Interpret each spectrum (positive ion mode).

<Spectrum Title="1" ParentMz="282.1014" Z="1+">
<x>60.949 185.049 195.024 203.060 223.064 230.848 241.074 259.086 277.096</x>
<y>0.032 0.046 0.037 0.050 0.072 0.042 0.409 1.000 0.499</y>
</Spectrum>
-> Reads as metal adduct ion. Estimated probability 0.75. Eluted at 3.7 min.

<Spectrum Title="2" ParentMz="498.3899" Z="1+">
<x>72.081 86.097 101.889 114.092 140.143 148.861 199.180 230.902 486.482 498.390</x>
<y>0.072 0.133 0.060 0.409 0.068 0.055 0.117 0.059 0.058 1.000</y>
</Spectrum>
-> Ion formula probably C27H52N3O5+. This scan alone may not settle the call. Estimated probability 0.69. Eluted at 3.8 min.
Peaks: 498.390 C27H52N3O5+ (precursor) | 199.180 C11H23N2O+ | 140.143 C9H18N+ | 114.092 C6H12NO+ | 86.097 C5H12N+ | 72.081 C4H10N+

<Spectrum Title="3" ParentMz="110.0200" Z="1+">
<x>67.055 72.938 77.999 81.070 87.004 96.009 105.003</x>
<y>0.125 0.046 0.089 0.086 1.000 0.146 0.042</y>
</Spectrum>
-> Probably not a sample metabolite as such: magnesium adduct ion, MgC2H4N3O+. This scan alone may not settle the call. Estimated probability 0.90. Eluted at 3.8 min.

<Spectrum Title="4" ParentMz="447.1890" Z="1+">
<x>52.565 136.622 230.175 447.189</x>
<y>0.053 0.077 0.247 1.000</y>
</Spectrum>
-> Ion formula probably C24H28N2NaO5+. This scan alone may not settle the call. Eluted at 3.8 min.

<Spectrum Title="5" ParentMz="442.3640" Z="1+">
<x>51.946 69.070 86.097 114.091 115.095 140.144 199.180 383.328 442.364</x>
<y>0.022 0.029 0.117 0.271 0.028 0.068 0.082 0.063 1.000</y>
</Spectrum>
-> C24H48N3O4+; most likely C24H47N3O4 as [M+H]+. No structure assigned. This scan alone may not settle the call. Estimated probability 0.91. Eluted at 4.0 min.
Peaks: 442.364 C24H48N3O4+ (precursor) | 383.328 C22H43N2O3+ loss of C2H5NO | 199.180 C11H23N2O+ | 140.144 C9H18N+ | 114.091 C6H12NO+ | 86.097 C5H12N+ | 69.070 C5H9+
Candidates for C24H47N3O4 [M+H]+, with the chance of each: CC(=O)NCCCCNCCCCNC(=O)CCCCCCCCCCCCC(=O)O (in silico) 13% | not listed 87%

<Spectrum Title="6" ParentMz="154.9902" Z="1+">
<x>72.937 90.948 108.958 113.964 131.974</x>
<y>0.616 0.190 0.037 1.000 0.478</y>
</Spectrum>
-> Reads as inorganic or metal-containing ion. Estimated probability 0.80. Eluted at 4.0 min.

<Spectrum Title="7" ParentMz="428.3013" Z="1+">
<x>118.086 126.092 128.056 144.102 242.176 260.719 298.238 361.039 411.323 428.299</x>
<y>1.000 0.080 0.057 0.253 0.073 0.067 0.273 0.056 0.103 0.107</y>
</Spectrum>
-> Ion formula probably C23H42NO6+. This scan alone may not settle the call. Estimated probability 0.76. Eluted at 4.1 min.
Peaks: 428.299 C23H42NO6+ (precursor) | 298.238 C17H32NO3+ loss of C6H10O3 | 144.102 C7H14NO2+ | 126.092 C7H12NO+ | 118.086 C5H12NO2+

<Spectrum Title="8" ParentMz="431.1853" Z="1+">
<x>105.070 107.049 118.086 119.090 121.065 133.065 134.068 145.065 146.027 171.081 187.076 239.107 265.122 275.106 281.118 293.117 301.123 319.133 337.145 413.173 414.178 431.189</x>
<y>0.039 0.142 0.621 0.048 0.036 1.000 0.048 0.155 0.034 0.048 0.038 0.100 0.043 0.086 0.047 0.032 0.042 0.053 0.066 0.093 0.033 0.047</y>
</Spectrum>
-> Composition C27H27O5+; not identified further. This scan alone may not settle the call. Estimated probability 0.92. Eluted at 4.1 min.
Peaks: 431.189 C27H27O5+ (precursor) | 337.145 C21H21O4+ loss of C6H6O | 319.133 C21H19O3+ loss of C6H8O2 | 301.123 C21H17O2+ loss of C6H10O3 | 281.118 C18H17O3+ loss of C9H10O2 | 275.106 C19H15O2+ loss of C8H12O3 | 265.122 C18H17O2+ loss of C9H10O3 | 239.107 C16H15O2+ loss of C11H12O3 | 171.081 C12H11O+ | 145.065 C10H9O+ | 133.065 C9H9O+ | 107.049 C7H7O+

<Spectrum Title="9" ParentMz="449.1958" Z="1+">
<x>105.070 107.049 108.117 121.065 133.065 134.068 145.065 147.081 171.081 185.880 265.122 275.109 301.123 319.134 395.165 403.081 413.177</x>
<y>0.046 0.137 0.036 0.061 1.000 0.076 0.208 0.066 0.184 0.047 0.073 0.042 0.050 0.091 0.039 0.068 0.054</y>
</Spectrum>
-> C27H29O6+; most likely C27H28O6 as [M+H]+. No structure assigned. Estimated probability 0.89. Eluted at 4.1 min.
Peaks: 319.134 C21H19O3+ loss of C6H10O3 | 301.123 C21H17O2+ loss of C6H12O4 | 265.122 C18H17O2+ loss of C9H12O4 | 171.081 C12H11O+ | 147.081 C10H11O+ | 145.065 C10H9O+ | 133.065 C9H9O+ | 121.065 C8H9O+ | 107.049 C7H7O+ | 105.070 C8H9+

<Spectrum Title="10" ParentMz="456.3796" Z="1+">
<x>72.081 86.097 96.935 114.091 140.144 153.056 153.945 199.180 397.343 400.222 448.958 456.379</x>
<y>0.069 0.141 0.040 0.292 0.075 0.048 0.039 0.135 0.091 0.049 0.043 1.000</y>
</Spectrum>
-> C25H50N3O4+; most likely C25H49N3O4 as [M+H]+. No structure assigned. Estimated probability 0.76. Eluted at 4.1 min.
Peaks: 456.379 C25H50N3O4+ (precursor) | 397.343 C23H45N2O3+ loss of C2H5NO | 199.180 C11H23N2O+ | 140.144 C9H18N+ | 114.091 C6H12NO+ | 86.097 C5H12N+ | 72.081 C4H10N+
Candidates for C25H49N3O4 [M+H]+, with the chance of each: CC(=O)NCCCCNCCCCCNC(=O)CCCCCCCCCCCCC(=O)O (in silico) 21% | not listed 79%

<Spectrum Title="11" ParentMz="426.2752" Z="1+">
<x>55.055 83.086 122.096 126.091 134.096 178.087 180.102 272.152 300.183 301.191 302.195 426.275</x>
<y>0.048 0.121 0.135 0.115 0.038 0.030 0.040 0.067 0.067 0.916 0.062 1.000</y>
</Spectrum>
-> Ion formula probably C25H36N3O3+. Estimated probability 0.69. Eluted at 4.2 min.
Peaks: 426.275 C25H36N3O3+ (precursor) | 301.191 C18H25N2O2+ loss of C7H11NO | 180.102 C10H14NO2+ | 134.096 C9H12N+ | 126.091 C7H12NO+ | 122.096 C8H12N+ | 83.086 C6H11+ | 55.055 C4H7+

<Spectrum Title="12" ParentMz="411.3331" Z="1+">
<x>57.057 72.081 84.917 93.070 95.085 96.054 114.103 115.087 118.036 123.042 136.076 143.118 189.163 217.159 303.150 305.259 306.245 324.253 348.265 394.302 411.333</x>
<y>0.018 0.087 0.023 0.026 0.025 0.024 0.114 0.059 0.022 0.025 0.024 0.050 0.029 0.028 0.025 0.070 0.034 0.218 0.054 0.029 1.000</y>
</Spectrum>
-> C22H43N4O3+; most likely C22H42N4O3 as [M+H]+. No structure assigned. Estimated probability 0.71. Eluted at 4.2 min.
Peaks: 411.333 C22H43N4O3+ (precursor) | 348.265 C20H34N3O2+ loss of C2H9NO | 324.253 C19H34NO3+ loss of C3H9N3 | 305.259 C19H33N2O+ loss of C3H10N2O2 | 217.159 C15H21O+ loss of C7H22N4O2 | 143.118 C7H15N2O+ | 136.076 C8H10NO+ | 123.042 C5H5N3O+• | 115.087 C5H11N2O+ | 114.103 C5H12N3+ | 95.085 C7H11+ | 93.070 C7H9+ | 72.081 C4H10N+

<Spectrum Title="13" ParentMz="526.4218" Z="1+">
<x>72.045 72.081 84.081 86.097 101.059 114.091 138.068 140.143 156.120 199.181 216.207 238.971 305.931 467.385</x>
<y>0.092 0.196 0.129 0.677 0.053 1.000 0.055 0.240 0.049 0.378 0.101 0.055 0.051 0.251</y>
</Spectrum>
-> Formula candidates: C29H56N3O5+, score 0.70. Top candidate: [M+H]+ of C29H55N3O5. Assuming C29H56N3O5+: fragments: 467.385 C27H51N2O4+, 216.207 C11H26N3O+, 199.181 C11H23N2O+, 140.143 C9H18N+, 114.091 C6H12NO+, 101.059 C5H9O2+, 86.097 C5H12N+, 84.081 C5H10N+, 72.081 C4H10N+, 72.045 C3H6NO+. Eluted at 4.3 min.

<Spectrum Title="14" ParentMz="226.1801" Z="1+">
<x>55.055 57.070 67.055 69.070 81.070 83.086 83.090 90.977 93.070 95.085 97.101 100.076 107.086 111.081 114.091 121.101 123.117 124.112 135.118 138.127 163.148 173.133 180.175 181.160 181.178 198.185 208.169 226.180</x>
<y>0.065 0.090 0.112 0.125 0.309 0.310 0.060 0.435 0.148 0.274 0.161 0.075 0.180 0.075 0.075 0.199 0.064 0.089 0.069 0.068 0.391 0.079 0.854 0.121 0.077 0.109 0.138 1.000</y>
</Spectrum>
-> Ion formula probably C13H24NO2+. Estimated probability 0.88. Eluted at 4.3 min.
Peaks: 226.180 C13H24NO2+ (precursor) | 208.169 C13H22NO+ loss of H2O | 198.185 C12H24NO+ loss of CO | 180.175 C12H22N+ loss of CH2O2 | 173.133 C13H17+ loss of 2 H2O + NH3 | 163.148 C12H19+ loss of CH5NO2 | 138.127 C9H16N+ loss of C4H8O2 | 135.118 C10H15+ loss of C3H9NO2 | 124.112 C8H14N+ loss of C5H10O2 | 123.117 C9H15+ loss of C4H9NO2 | 121.101 C9H13+ loss of C4H11NO2 | 114.091 C6H12NO+ loss of C7H12O | 111.081 C7H11O+ loss of C6H13NO | 107.086 C8H11+ loss of C5H13NO2 | 100.076 C5H10NO+ loss of C8H14O | 97.101 C7H13+ loss of C6H11NO2 | 95.085 C7H11+ loss of C6H13NO2 | 93.070 C7H9+ loss of C6H15NO2 | 83.086 C6H11+ loss of C7H13NO2 | 81.070 C6H9+ loss of C7H15NO2 | 69.070 C5H9+ loss of C8H15NO2 | 67.055 C5H7+ loss of C8H17NO2 | 57.070 C4H9+ loss of C9H15NO2 | 55.055 C4H7+ loss of C9H17NO2

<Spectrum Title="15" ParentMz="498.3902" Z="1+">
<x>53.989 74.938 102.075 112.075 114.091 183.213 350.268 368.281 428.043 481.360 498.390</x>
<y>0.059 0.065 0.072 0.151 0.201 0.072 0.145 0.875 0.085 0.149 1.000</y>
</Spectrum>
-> C27H52N3O5+; most likely C27H51N3O5 as [M+H]+. No structure assigned. This scan alone may not settle the call. Estimated probability 0.74. Eluted at 4.4 min.
Peaks: 498.390 C27H52N3O5+ (precursor) | 368.281 C21H38NO4+ loss of C6H14N2O | 350.268 C21H36NO3+ loss of C6H16N2O2 | 114.091 C6H12NO+ | 112.075 C6H10NO+

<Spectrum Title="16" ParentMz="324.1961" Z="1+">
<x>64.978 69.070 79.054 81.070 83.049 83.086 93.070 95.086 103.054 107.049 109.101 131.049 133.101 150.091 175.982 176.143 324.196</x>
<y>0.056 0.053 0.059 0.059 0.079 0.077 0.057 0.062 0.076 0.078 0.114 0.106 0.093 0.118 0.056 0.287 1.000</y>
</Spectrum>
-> Composition C21H26NO2+; not identified further. This scan alone may not settle the call. Estimated probability 0.95. Eluted at 4.4 min.
Peaks: 324.196 C21H26NO2+ (precursor) | 176.143 C12H18N+ loss of C9H8O2 | 150.091 C9H12NO+ loss of C12H14O | 133.101 C10H13+ loss of C11H13NO2 | 131.049 C9H7O+ loss of C12H19NO | 109.101 C8H13+ | 107.049 C7H7O+ | 103.054 C8H7+ | 95.086 C7H11+ | 93.070 C7H9+ | 83.086 C6H11+ | 83.049 C5H7O+ | 81.070 C6H9+ | 79.054 C6H7+ | 69.070 C5H9+

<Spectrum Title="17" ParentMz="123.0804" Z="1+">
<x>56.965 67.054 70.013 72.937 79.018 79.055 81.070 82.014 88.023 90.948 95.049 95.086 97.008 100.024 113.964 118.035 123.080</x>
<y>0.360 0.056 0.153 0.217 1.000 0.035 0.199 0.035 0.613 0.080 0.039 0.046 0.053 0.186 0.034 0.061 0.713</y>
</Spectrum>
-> C8H11O+; most likely C8H10O as [M+H]+. No structure assigned. Eluted at 4.4 min.

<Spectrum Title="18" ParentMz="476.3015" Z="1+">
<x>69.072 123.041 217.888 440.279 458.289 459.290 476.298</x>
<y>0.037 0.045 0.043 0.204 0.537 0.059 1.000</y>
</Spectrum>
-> Formula candidates: C27H42NO6+, score 0.85. Top candidate: [M+H]+ of C27H41NO6. Assuming C27H42NO6+: peaks explained: 458.289 C27H40NO5+, 440.279 C27H38NO4+. Eluted at 4.5 min.

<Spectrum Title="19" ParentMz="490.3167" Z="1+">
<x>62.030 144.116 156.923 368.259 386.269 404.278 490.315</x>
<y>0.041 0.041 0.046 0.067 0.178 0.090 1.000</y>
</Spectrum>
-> Ion formula probably C28H44NO6+. Estimated probability 0.53. Eluted at 4.5 min.
Peaks: 490.315 C28H44NO6+ (precursor) | 386.269 C24H36NO3+ loss of C4H8O3 | 368.259 C24H34NO2+ loss of C4H10O4

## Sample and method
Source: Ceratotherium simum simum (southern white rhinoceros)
Acquired on: Q Exactive
Study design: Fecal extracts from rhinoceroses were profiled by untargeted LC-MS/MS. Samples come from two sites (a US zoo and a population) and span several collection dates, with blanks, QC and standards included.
This injection: sex: female; material: feces; latitude and longitude as deposited: 32.88 N, 117.23 W; setting: zoo; extract: methanol-water (1:1); method: C18 reverse phase, positive ESI, Q Exactive; health: healthy
Title: SD Zoo - Rhino fecal samples 2019
Tags: Rhino, fecal
